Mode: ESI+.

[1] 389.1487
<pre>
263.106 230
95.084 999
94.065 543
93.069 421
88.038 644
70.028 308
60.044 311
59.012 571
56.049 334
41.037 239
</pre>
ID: C21H22N2NaO4+; most likely C21H22N2O4 as [M+Na]+. No structure assigned. Another ion of the same compound would help confirm this. Confidence 0.79. It comes off at 386 s.
Assigned peaks: 41.037 C3H5+; 56.049 C3H6N+; 59.012 C2H3O2+; 60.044 C2H6NO+; 70.028 C3H4NO+; 93.069 C7H9+; 94.065 C6H8N+; 95.084 C7H11+; 263.106 C18H15O2+

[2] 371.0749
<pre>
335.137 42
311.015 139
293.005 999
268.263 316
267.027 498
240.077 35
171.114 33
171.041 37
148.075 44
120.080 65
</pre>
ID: C17H16NaO8+; most likely C17H16O8 as [M+Na]+. No structure assigned. This scan alone may not settle the call. Confidence 0.76. It comes off at 384 s.
Assigned peaks: 311.015 C14H8NaO7+ (loss of C3H8O)

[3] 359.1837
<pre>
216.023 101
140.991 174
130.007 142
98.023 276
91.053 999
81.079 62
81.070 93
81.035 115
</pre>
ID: By mass alone: 98.023 C4H4NO2+, 91.053 C7H7+, 81.070 C6H9+. No formula scored well. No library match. It comes off at 386 s.

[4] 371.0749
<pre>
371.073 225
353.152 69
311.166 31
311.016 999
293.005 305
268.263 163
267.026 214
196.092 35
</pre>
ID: Candidate ion formulas, none certain: C12H20O11P+, score 0.43; C15H19N2O5S2+, score 0.09. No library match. It comes off at 384 s.

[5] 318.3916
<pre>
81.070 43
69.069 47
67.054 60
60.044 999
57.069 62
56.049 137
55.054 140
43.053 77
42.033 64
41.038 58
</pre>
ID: By mass alone: 67.054 C5H7+, 60.044 C2H6NO+, 57.069 C4H9+, 56.049 C3H6N+, 55.054 C4H7+, 43.053 C3H7+, 42.033 C2H4N+, 41.038 C3H5+. No formula scored well. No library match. It comes off at 388 s.

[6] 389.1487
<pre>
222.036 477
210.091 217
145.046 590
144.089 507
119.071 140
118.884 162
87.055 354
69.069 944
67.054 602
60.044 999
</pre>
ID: C21H22N2NaO4+; most likely C21H22N2O4 as [M+Na]+. No structure assigned. Likely class: Isoindoles and derivatives. Another ion of the same compound would help confirm this. Confidence 0.89. It comes off at 389 s.
Assigned peaks: 60.044 C2H6NO+; 67.054 C5H7+; 69.069 C5H9+; 87.055 C3H7N2O+; 145.046 C4H10NaO4+; 210.091 C14H12NO+

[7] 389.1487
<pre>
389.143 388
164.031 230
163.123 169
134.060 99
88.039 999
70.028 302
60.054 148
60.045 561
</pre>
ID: Tentative composition C21H22N2NaO4+. Another ion of the same compound would help confirm this. Confidence 0.71. It comes off at 391 s.
Assigned peaks: 60.045 C2H6NO+; 70.028 C3H4NO+; 88.039 C3H6NO2+; 134.060 C8H8NO+; 163.123 C10H15N2+; 164.031 C6H7NNaO3+; 389.143 precursor

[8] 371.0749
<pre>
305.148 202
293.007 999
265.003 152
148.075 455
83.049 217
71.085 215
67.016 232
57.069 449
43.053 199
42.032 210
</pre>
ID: Tentative composition C17H16NaO8+. This scan alone may not settle the call. It comes off at 384 s.

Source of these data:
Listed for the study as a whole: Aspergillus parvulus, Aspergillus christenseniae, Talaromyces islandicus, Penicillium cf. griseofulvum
MS platform: 6545 Q-TOF LC/MS
Title: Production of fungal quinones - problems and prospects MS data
